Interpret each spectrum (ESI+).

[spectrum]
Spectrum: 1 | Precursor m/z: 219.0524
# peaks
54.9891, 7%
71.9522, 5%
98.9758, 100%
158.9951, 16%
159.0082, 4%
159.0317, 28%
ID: Reads as metal adduct ion. Confidence 0.60. Retention time: 2.9 min.

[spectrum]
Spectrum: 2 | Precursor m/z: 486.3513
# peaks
59.0637, 1%
88.1123, 34% <C5H14N+>
100.1138, 5%
102.1271, 2% <C6H16N+>
321.2130, 3%
399.2459, 10%
486.3528, 100% <C28H49NNaO4+ (precursor)>
ID: Tentative composition C28H49NNaO4+. Another ion of the same compound would help confirm this. Confidence 0.65. Retention time: 2.9 min.

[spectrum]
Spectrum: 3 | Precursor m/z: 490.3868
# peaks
59.0540, 5%
59.0627, 3%
83.0830, 7%
88.1125, 2% <C5H14N+>
100.1129, 52% <C6H14N+>
153.0602, 2%
259.2486, 3%
273.1786, 4%
367.3104, 5%
391.2824, 8% <C24H39O4+ loss of C6H13N>
430.1412, 5%
430.2480, 4%
447.2773, 28%
481.8827, 6%
490.3875, 100% <C30H52NO4+ (precursor)>
ID: Tentative composition C30H52NO4+. A better scan would help confirm this. Confidence 0.72. Retention time: 2.9 min.

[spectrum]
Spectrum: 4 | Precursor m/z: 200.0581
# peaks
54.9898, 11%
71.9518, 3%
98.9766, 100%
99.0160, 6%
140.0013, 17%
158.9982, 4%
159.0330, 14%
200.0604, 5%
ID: Reads as calcium adduct ion (CaC7H14NO3+). Confidence 0.58. Retention time: 2.9 min.

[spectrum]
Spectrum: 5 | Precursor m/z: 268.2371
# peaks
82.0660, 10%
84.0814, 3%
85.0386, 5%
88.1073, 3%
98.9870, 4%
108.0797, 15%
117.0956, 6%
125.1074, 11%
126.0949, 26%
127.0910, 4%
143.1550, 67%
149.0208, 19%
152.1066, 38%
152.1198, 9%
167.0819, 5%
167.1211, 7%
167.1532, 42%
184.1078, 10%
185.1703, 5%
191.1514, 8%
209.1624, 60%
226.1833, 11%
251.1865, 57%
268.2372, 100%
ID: Tentative composition C15H30N3O+. Another ion of the same compound would help confirm this. Retention time: 2.9 min.

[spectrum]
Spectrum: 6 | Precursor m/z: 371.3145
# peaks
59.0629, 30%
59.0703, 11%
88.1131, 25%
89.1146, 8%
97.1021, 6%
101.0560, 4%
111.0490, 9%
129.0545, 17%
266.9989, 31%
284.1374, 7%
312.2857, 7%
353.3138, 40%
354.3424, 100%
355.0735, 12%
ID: Reads as siloxane background ion. A better scan would help confirm this. Confidence 0.93. Retention time: 2.9 min.

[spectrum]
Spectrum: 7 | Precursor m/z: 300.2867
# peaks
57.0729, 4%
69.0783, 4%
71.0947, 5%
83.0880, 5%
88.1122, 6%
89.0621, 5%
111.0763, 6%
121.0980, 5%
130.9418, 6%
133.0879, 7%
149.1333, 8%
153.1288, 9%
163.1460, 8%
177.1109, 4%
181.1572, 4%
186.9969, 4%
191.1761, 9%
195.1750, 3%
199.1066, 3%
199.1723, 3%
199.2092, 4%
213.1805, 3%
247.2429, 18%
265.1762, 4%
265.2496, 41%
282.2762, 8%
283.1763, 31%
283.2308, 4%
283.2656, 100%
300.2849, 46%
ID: Tentative composition C18H38NO2+. A better scan would help confirm this. Retention time: 2.9 min.

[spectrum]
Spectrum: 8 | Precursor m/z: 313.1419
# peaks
59.0593, 4%
91.0555, 68%
121.0284, 4% <C7H5O2+>
149.0235, 100% <C8H5O3+>
205.0861, 32% <C12H13O3+>
239.0754, 8%
271.9386, 9%
278.1946, 5%
295.2933, 4%
296.1938, 6%
313.1429, 47% <C19H21O4+ (precursor)>
ID: Likely Benzyl butyl phthalate, CCCCOC(=O)c1ccccc1C(=O)OCc1ccccc1 or a close isomer (C19H20O4, [M+H]+). Class: Benzene and substituted derivatives. A better scan would help confirm this. Confidence 0.83. Retention time: 3.0 min.
Ranked candidates for C19H20O4 [M+H]+: 83% Benzyl butyl phthalate, CCCCOC(=O)c1ccccc1C(=O)OCc1ccccc1; 17% none of these

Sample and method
Species: Mus musculus
Study design: Lipidomics of plasma, kidney, sciatic nerve and retina from control (db/m) and diabetic (db/db) mice. The study compares diabetic with control animals within each tissue to look at microvascular complications.
Run details: enos background: +/+; genotype: db/db; material: kidney; health: diabetic
Title: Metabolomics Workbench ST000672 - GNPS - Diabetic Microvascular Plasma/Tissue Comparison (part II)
